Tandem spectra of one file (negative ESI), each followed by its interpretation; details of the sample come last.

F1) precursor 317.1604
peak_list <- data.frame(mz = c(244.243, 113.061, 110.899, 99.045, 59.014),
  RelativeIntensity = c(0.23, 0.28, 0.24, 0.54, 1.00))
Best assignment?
Ion formula C15H25O7-; adduct and structure open. This scan alone may not settle the call. Retention time: 13.1 min. CE 30.
Fragment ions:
- 59.014 C2H3O2-
- 99.045 C5H7O2-
- 113.061 C6H9O2-

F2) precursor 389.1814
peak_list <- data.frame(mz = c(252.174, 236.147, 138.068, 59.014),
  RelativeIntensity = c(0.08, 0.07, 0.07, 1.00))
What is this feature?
Best ion formula, uncertain: C18H29O9-. The spectrum may be mixed. Retention time: 13.1 min. CE 30.
Fragment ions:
- 59.014 C2H3O2-

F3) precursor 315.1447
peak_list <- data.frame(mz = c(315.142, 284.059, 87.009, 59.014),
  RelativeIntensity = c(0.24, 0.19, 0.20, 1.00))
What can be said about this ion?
Ion formula C15H23O7-; adduct and structure open. This scan alone may not settle the call. The spectrum may be mixed. Retention time: 13.1 min. CE 30.
Fragment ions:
- 59.014 C2H3O2-
- 87.009 C3H3O3-
- 315.142 C15H23O7- precursor

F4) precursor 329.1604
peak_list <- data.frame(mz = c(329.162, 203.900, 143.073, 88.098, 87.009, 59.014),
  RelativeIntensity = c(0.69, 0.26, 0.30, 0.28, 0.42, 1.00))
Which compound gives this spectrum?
Best ion formula, uncertain: C16H25O7-. The spectrum may be mixed. Retention time: 13.1 min. CE 30.
Fragment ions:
- 59.014 C2H3O2-
- 87.009 C3H3O3-
- 329.162 C16H25O7- precursor

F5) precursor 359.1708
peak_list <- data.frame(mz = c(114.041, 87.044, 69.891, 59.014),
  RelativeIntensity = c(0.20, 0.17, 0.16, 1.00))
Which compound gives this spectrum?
Best ion formula, uncertain: C17H27O8-. Retention time: 13.1 min. CE 30.
Fragment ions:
- 59.014 C2H3O2-

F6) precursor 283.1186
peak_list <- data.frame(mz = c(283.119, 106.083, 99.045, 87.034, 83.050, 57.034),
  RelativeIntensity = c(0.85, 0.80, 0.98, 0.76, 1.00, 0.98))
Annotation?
Best ion formula, uncertain: C14H19O6-. This scan alone may not settle the call. The spectrum may be mixed. Retention time: 13.1 min. CE 30.
Fragment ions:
- 57.034 C3H5O-
- 83.050 C5H7O-
- 99.045 C5H7O2- (loss of C9H12O4)
- 283.119 C14H19O6- precursor

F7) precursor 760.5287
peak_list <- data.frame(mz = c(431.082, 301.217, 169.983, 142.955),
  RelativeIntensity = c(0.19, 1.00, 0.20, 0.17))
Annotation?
Best ion formula, uncertain: C44H75NO7P-. Retention time: 13.1 min. CE 30.
Fragment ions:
- 142.955 C4O4P-
- 301.217 C20H29O2-

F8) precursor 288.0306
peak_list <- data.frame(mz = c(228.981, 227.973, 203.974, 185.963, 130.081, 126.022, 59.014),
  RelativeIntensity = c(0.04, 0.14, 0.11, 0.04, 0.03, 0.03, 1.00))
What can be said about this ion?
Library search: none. Ranked ion formulas (unconfirmed): C11H12Cl2N3O2- 0.54. Top candidate: [M-H]- of C11H13Cl2N3O2. Assuming C11H12Cl2N3O2-: assigned ions: 227.973 C8H4Cl2N3O-, 203.974 C6H4Cl2N3O-, 185.963 C6H2Cl2N3-, 59.014 C2H3O2-. The spectrum may be mixed. Retention time: 13.1 min. CE 30.

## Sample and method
Species: Caenorhabditis elegans
Instrument: Thermo Orbitrap ID-X Tribrid
Time: day 1 adult
Method: negative mode lipidomics, C18
Material: whole worms (day 1 adults)
Medium: NGM plates with OP50, 51 mM NaCl
Genotype: wild type
Sample: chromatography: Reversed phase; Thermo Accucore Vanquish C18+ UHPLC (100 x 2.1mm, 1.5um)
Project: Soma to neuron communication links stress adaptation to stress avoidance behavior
